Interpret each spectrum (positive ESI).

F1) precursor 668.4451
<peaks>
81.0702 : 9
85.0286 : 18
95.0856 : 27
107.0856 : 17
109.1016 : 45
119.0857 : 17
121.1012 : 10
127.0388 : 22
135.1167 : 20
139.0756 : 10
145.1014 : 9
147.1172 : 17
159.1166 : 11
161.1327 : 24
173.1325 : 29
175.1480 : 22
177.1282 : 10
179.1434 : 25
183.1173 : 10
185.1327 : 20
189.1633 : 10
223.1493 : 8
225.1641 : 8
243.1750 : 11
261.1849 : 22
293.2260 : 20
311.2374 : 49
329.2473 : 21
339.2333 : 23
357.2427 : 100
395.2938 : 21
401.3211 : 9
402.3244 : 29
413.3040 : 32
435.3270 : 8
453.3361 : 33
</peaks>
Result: Small ions: 173.1325 C13H17+, 161.1327 C12H17+, 159.1166 C12H15+, 147.1172 C11H15+, 145.1014 C11H13+, 135.1167 C10H15+, 121.1012 C9H13+, 119.0857 C9H11+, 109.1016 C8H13+, 107.0856 C8H11+, 95.0856 C7H11+, 85.0286 C4H5O2+, 81.0702 C6H9+. No confident formula. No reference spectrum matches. It comes off at 3.3 min.

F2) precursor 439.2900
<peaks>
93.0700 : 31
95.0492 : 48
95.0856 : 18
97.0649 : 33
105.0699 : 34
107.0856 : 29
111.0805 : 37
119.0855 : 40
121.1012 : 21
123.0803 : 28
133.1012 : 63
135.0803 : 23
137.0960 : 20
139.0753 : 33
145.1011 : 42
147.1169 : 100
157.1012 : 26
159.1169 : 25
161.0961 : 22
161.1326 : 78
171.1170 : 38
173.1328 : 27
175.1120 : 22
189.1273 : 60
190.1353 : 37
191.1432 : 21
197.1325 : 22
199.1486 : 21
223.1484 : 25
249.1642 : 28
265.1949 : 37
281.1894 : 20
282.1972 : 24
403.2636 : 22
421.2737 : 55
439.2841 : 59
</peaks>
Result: Small ions: 173.1328 C13H17+, 171.1170 C13H15+, 161.1326 C12H17+, 159.1169 C12H15+, 157.1012 C12H13+, 147.1169 C11H15+, 145.1011 C11H13+, 133.1012 C10H13+, 121.1012 C9H13+, 119.0855 C9H11+, 111.0805 C7H11O+, 107.0856 C8H11+, 105.0699 C8H9+, 97.0649 C6H9O+, 95.0856 C7H11+, 95.0492 C6H7O+, 93.0700 C7H9+. Tentative formulas, best first: C21H43O9+ (score 0.35, explains 86%). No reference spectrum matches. It comes off at 4.4 min.

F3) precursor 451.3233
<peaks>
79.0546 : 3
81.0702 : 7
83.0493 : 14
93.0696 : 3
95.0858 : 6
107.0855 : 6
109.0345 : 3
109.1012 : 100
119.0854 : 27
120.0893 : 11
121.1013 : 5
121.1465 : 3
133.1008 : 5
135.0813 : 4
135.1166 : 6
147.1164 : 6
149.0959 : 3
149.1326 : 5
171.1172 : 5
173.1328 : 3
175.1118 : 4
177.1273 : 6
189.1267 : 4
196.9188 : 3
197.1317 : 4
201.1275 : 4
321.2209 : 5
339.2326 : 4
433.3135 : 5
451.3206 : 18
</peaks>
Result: Tentative formulas, best first: C30H43O3+ (score 0.76, explains 90%). Assuming C30H43O3+: peaks explained: 339.2326 C23H31O2+, 321.2209 C23H29O+, 189.1267 C13H17O+, 177.1273 C12H17O+, 175.1118 C12H15O+, 171.1172 C13H15+, 149.1326 C11H17+, 147.1164 C11H15+, 135.1166 C10H15+, 133.1008 C10H13+, 121.1013 C9H13+, 119.0854 C9H11+, 109.1012 C8H13+, 107.0855 C8H11+, 95.0858 C7H11+, 83.0493 C5H7O+, 81.0702 C6H9+. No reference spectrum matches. It comes off at 5.3 min.

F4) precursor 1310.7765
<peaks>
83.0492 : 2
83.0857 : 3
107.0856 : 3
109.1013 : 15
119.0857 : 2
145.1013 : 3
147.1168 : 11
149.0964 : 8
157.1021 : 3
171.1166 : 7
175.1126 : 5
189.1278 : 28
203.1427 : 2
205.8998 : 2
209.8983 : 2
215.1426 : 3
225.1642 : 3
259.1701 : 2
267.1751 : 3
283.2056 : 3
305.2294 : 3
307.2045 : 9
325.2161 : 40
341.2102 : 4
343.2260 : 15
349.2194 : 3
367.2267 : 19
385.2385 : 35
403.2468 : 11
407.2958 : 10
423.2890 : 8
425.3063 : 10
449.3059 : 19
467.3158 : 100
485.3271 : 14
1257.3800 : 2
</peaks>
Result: Likely formula C36H54O10 ([2M+NH4]+, ion C72H112NO20+). This ion alone may not settle the call. Estimated probability 0.85. It comes off at 4.2 min.
Assigned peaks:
- 109.1013: C8H13+
- 147.1168: C11H15+
- 149.0964: C10H13O+
- 171.1166: C13H15+
- 175.1126: C12H15O+
- 189.1278: C13H17O+
- 307.2045: C22H27O+
- 325.2161: C22H29O2+
- 341.2102: C22H29O3+
- 343.2260: C22H31O3+
- 367.2267: C24H31O3+
- 385.2385: C24H33O4+
- 403.2468: C24H35O5+
- 407.2958: C28H39O2+
- 423.2890: C28H39O3+
- 425.3063: C28H41O3+
- 449.3059: C30H41O3+
- 467.3158: C30H43O4+
- 485.3271: C30H45O5+

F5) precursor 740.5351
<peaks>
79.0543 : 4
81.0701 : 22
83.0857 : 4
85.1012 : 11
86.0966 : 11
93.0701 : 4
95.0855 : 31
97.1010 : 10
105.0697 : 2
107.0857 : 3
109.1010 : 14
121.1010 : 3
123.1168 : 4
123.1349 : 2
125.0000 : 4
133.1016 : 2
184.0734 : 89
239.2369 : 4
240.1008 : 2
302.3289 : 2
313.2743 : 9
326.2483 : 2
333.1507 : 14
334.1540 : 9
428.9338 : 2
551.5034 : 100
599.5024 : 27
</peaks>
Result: Small ions: 109.1010 C8H13+, 97.1010 C7H13+, 95.0855 C7H11+, 86.0966 C5H12N+, 85.1012 C6H13+, 81.0701 C6H9+. No confident formula. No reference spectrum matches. It comes off at 5.3 min.

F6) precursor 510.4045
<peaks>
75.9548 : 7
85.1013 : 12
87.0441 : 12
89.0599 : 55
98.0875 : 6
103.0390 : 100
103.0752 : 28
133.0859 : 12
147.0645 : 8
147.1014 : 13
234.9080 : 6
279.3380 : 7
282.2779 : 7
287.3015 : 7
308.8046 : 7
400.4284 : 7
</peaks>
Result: Small ions: 133.0859 C6H13O3+, 103.0390 C4H7O3+, 89.0599 C4H9O2+, 87.0441 C4H7O2+, 85.1013 C6H13+. Possible markers: 89.0599 (polyethylene glycol unit). No confident formula. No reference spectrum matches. It comes off at 5.7 min.

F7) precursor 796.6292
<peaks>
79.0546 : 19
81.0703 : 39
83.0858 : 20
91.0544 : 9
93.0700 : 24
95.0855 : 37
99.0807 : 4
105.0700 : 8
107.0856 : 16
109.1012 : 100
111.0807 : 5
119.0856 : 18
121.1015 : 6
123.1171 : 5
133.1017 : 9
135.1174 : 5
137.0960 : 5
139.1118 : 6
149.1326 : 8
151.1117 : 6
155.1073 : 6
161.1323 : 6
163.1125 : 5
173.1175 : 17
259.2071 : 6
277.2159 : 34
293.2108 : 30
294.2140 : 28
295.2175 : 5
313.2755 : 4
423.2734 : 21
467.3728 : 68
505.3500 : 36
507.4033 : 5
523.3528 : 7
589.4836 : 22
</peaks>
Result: Small ions: 173.1175 C9H17O3+, 161.1323 C12H17+, 155.1073 C9H15O2+, 151.1117 C10H15O+, 149.1326 C11H17+, 139.1118 C9H15O+, 135.1174 C10H15+, 133.1017 C10H13+, 123.1171 C9H15+, 121.1015 C9H13+, 119.0856 C9H11+, 109.1012 C8H13+, 107.0856 C8H11+, 105.0700 C8H9+, 95.0855 C7H11+, 93.0700 C7H9+, 91.0544 C7H7+, 83.0858 C6H11+, 81.0703 C6H9+, 79.0546 C6H7+. No confident formula. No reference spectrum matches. It comes off at 6.7 min.

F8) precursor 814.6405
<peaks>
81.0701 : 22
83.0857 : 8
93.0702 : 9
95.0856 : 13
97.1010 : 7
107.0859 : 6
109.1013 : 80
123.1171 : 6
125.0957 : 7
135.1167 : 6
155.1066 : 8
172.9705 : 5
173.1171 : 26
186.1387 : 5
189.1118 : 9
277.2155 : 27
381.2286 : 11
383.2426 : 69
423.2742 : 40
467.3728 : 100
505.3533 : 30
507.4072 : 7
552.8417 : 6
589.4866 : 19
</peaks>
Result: Small ions: 135.1167 C10H15+, 123.1171 C9H15+, 109.1013 C8H13+, 107.0859 C8H11+, 97.1010 C7H13+, 95.0856 C7H11+, 93.0702 C7H9+, 83.0857 C6H11+, 81.0701 C6H9+. No confident formula. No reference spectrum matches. It comes off at 6.2 min.

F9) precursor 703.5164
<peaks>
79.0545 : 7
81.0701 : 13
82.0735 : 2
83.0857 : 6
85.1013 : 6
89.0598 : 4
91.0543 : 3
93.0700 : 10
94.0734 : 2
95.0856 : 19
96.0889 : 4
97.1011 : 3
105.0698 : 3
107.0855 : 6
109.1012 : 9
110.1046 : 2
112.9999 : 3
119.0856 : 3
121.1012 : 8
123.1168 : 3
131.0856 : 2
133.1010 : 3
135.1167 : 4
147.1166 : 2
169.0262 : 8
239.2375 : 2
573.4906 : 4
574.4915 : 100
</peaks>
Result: Small ions: 121.1012 C9H13+, 109.1012 C8H13+, 107.0855 C8H11+, 95.0856 C7H11+, 93.0700 C7H9+, 85.1013 C6H13+, 83.0857 C6H11+, 81.0701 C6H9+, 79.0545 C6H7+. No confident formula. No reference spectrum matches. It comes off at 5.5 min.

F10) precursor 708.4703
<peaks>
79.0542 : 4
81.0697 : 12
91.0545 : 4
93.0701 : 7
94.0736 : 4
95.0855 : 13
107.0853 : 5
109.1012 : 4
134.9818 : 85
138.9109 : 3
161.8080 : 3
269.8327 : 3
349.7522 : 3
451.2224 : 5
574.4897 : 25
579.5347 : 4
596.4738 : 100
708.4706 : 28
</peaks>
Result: Small ions: 95.0855 C7H11+, 93.0701 C7H9+, 81.0697 C6H9+. No confident formula. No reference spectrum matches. It comes off at 7.0 min.

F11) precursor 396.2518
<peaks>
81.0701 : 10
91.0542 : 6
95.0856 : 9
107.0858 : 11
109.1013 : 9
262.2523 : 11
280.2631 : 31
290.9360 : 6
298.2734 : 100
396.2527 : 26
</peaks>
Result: Likely formula C18H38NO6P ([M+H]+, ion C18H39NO6P+). Estimated probability 0.76. It comes off at 4.6 min.
Assigned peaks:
- 81.0701: C6H9+
- 91.0542: C7H7+
- 95.0856: C7H11+
- 107.0858: C8H11+
- 109.1013: C8H13+
- 298.2734: C18H36NO2+ loss of H3PO4
- 396.2527: C18H39NO6P+ (precursor)

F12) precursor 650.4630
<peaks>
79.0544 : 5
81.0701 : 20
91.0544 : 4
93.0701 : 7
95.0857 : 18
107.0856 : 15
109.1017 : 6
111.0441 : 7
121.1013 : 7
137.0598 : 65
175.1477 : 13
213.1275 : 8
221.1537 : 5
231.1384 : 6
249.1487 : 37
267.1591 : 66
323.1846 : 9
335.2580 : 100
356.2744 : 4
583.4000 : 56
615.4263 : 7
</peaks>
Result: Likely formula C37H60O8 ([M+NH4]+, ion C37H64NO8+). Estimated probability 0.76. It comes off at 5.8 min.
Assigned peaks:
- 79.0544: C6H7+
- 81.0701: C6H9+
- 91.0544: C7H7+
- 93.0701: C7H9+
- 95.0857: C7H11+
- 107.0856: C8H11+
- 109.1017: C8H13+
- 111.0441: C6H7O2+
- 121.1013: C9H13+
- 137.0598: C8H9O2+
- 175.1477: C13H19+
- 213.1275: C15H17O+
- 221.1537: C14H21O2+
- 231.1384: C15H19O2+
- 249.1487: C15H21O3+
- 267.1591: C15H23O4+
- 323.1846: C18H27O5+
- 335.2580: C21H35O3+
- 583.4000: C36H55O6+ loss of CH9NO2
- 615.4263: C37H59O7+ loss of H2O + NH3

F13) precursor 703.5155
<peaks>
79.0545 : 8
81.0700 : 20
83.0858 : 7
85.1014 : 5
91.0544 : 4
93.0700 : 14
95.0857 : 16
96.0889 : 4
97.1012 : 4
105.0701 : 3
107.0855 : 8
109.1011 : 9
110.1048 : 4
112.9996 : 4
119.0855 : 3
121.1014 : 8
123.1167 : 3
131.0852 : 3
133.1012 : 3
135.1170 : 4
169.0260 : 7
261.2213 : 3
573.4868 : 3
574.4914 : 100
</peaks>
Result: Small ions: 121.1014 C9H13+, 109.1011 C8H13+, 107.0855 C8H11+, 95.0857 C7H11+, 93.0700 C7H9+, 85.1014 C6H13+, 83.0858 C6H11+, 81.0700 C6H9+, 79.0545 C6H7+. No confident formula. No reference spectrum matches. It comes off at 7.2 min.

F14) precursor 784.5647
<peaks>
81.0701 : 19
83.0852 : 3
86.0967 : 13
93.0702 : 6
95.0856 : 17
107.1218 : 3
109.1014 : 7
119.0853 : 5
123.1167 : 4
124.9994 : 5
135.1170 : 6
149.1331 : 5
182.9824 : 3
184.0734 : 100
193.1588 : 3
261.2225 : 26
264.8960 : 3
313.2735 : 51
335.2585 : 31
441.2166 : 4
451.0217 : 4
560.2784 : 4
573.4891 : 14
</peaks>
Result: Small ions: 135.1170 C10H15+, 109.1014 C8H13+, 95.0856 C7H11+, 93.0702 C7H9+, 86.0967 C5H12N+, 81.0701 C6H9+. No confident formula. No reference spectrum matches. It comes off at 6.5 min.

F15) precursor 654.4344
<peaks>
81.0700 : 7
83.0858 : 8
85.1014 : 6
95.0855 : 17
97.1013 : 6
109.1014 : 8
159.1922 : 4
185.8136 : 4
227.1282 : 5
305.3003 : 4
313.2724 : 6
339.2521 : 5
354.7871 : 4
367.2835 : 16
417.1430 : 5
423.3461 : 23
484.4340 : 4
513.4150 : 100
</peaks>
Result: Ion formula probably C32H65NO10P+. Estimated probability 0.64. It comes off at 5.6 min.
Assigned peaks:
- 81.0700: C6H9+
- 83.0858: C6H11+
- 85.1014: C6H13+
- 95.0855: C7H11+
- 97.1013: C7H13+
- 109.1014: C8H13+
- 227.1282: C12H19O4+
- 313.2724: C19H37O3+
- 339.2521: C20H35O4+
- 367.2835: C22H39O4+
- 423.3461: C26H47O4+
- 484.4340: C29H58NO4+
- 513.4150: C30H57O6+

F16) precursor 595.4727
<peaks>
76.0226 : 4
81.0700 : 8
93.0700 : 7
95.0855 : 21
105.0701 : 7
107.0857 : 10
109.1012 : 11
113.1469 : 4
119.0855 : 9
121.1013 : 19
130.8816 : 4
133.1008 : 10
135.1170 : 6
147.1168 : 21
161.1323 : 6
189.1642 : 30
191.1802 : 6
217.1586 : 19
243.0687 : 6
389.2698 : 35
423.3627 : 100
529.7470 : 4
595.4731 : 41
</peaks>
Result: Ion formula probably C39H63O4+. Estimated probability 0.73. It comes off at 6.5 min.
Assigned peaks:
- 81.0700: C6H9+
- 93.0700: C7H9+
- 95.0855: C7H11+
- 105.0701: C8H9+
- 107.0857: C8H11+
- 109.1012: C8H13+
- 119.0855: C9H11+
- 121.1013: C9H13+
- 133.1008: C10H13+
- 135.1170: C10H15+
- 147.1168: C11H15+
- 161.1323: C12H17+
- 189.1642: C14H21+
- 191.1802: C14H23+
- 217.1586: C15H21O+
- 389.2698: C24H37O4+
- 423.3627: C30H47O+
- 595.4731: C39H63O4+ (precursor)

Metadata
Species: Cucumis melo
MS platform: Q Exactive
Sample metadata: material: root, start section; time: 5 days
Dataset: bacterized roots
